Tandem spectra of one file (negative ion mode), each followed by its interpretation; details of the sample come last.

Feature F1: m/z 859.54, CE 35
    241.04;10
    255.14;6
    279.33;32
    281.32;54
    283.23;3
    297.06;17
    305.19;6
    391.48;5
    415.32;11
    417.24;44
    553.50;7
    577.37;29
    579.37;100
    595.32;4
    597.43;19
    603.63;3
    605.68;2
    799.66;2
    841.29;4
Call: Ion formula probably C45H80O13P-. This spectrum alone may not be enough to confirm it. Confidence 0.80. RT 92.3 min.

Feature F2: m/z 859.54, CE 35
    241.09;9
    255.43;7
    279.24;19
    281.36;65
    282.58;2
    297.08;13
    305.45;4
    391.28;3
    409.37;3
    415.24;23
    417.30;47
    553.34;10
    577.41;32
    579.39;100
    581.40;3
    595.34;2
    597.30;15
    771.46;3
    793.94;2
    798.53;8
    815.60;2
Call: Ion formula probably C45H80O13P-. This spectrum alone may not be enough to confirm it. Confidence 0.81. RT 92.7 min.

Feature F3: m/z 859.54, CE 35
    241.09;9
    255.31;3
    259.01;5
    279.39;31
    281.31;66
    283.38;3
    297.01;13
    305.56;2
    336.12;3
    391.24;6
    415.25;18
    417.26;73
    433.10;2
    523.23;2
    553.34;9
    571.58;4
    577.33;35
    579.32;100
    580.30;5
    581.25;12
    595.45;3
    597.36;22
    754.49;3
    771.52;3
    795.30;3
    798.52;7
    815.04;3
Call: Ion formula probably C45H80O13P-. This spectrum alone may not be enough to confirm it. Confidence 0.83. RT 93.2 min.

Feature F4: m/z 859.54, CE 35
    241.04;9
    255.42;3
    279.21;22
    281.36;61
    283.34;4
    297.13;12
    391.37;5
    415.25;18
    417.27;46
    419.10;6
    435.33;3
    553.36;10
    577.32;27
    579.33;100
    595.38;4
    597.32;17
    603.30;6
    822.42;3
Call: Ion formula probably C45H80O13P-. This spectrum alone may not be enough to confirm it. Confidence 0.83. RT 93.4 min.

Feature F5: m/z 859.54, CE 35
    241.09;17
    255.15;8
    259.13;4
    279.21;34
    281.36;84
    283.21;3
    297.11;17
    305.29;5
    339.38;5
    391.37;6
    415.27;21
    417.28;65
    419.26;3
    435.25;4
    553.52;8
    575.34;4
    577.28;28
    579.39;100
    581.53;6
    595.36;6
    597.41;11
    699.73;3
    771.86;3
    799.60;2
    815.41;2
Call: Ion formula probably C45H80O13P-. This spectrum alone may not be enough to confirm it. Confidence 0.82. RT 93.8 min.

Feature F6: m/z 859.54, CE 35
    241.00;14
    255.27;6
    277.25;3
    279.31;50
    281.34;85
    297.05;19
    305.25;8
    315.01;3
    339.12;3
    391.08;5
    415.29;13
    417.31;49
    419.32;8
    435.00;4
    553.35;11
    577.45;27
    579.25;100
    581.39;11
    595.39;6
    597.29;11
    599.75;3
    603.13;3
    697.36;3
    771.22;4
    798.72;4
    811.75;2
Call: Ion formula probably C45H80O13P-. This spectrum alone may not be enough to confirm it. RT 93.9 min.

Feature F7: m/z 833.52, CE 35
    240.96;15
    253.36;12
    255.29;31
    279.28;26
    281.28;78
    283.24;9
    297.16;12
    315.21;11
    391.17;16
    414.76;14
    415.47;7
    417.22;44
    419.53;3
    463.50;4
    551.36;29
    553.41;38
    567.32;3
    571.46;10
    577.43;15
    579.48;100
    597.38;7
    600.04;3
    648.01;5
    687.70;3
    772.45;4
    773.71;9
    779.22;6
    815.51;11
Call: Ion formula probably C43H78O13P-. This spectrum alone may not be enough to confirm it. Confidence 0.78. RT 94.0 min.

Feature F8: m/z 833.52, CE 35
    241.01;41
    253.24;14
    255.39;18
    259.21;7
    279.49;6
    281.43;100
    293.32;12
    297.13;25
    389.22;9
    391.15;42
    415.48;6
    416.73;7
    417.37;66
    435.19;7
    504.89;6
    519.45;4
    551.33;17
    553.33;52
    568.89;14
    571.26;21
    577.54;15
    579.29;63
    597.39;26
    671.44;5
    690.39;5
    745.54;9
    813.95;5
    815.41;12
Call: Ion formula probably C43H78O13P-. This spectrum alone may not be enough to confirm it. Confidence 0.83. RT 94.0 min.

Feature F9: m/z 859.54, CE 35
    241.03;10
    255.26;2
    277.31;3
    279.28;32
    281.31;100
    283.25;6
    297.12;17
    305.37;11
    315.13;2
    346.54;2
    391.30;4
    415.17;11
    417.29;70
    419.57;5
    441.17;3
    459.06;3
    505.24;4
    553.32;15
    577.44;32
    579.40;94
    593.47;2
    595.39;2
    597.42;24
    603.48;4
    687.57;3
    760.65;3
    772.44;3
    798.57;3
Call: Ion formula probably C45H80O13P-. This spectrum alone may not be enough to confirm it. Confidence 0.78. RT 94.3 min.

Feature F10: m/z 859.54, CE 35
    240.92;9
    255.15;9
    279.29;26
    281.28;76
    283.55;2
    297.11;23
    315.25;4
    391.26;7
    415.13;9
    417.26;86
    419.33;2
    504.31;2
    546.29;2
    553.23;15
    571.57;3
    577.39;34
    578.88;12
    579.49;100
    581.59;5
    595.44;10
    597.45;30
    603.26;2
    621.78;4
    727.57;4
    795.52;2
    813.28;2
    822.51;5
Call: Ion formula probably C45H80O13P-. This spectrum alone may not be enough to confirm it. Confidence 0.80. RT 94.4 min.

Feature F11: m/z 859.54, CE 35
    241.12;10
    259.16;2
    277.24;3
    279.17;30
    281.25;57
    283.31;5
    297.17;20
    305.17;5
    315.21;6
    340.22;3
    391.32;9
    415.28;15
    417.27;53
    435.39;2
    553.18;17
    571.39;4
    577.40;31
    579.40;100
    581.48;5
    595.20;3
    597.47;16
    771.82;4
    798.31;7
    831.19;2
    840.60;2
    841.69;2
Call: Ion formula probably C45H80O13P-. This spectrum alone may not be enough to confirm it. Confidence 0.79. RT 94.8 min.

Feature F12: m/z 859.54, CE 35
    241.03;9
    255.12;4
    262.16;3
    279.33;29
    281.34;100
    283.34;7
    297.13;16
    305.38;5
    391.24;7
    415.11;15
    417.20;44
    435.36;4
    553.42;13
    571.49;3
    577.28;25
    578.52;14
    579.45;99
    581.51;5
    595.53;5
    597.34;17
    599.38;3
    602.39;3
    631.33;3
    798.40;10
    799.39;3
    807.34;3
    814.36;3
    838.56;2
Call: Ion formula probably C45H80O13P-. This spectrum alone may not be enough to confirm it. Confidence 0.77. RT 95.1 min.

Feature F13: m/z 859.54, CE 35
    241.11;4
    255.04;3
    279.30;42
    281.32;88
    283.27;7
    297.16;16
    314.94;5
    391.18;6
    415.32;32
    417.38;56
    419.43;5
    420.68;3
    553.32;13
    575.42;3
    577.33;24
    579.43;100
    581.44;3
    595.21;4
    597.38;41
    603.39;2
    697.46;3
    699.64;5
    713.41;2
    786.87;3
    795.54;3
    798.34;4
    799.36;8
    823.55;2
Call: Ion formula probably C45H80O13P-. This spectrum alone may not be enough to confirm it. Confidence 0.77. RT 95.7 min.

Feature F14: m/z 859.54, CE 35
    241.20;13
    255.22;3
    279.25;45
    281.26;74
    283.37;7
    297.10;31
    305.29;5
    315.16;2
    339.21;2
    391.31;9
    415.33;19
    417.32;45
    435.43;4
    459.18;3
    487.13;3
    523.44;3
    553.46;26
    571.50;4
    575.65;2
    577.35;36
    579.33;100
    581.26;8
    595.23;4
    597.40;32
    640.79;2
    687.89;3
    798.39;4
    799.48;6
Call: Ion formula probably C45H80O13P-. This spectrum alone may not be enough to confirm it. Confidence 0.66. RT 96.1 min.

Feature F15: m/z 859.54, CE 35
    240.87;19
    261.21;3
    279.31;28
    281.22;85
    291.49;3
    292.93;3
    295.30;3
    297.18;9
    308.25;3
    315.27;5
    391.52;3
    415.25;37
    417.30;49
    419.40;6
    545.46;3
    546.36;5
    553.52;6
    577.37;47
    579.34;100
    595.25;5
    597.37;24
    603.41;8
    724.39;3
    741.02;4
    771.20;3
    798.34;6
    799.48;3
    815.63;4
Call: Ion formula probably C45H80O13P-. This spectrum alone may not be enough to confirm it. RT 96.7 min.

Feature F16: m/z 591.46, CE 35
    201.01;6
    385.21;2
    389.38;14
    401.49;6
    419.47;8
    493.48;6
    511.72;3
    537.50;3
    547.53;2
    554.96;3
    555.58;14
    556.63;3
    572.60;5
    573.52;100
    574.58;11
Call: Ion formula probably C36H63O6-. This spectrum alone may not be enough to confirm it. RT 102.2 min.

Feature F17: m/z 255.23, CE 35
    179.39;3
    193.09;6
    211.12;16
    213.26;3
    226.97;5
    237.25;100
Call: Ion formula probably C16H31O2-. This spectrum alone may not be enough to confirm it. RT 104.9 min.

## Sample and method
Listed for the study as a whole: food metagenome, blank sample
Instrument: LTQ-FT (Thermo Fisher Scientific)
Sample: food: Bread; organism: food metagenome
Title: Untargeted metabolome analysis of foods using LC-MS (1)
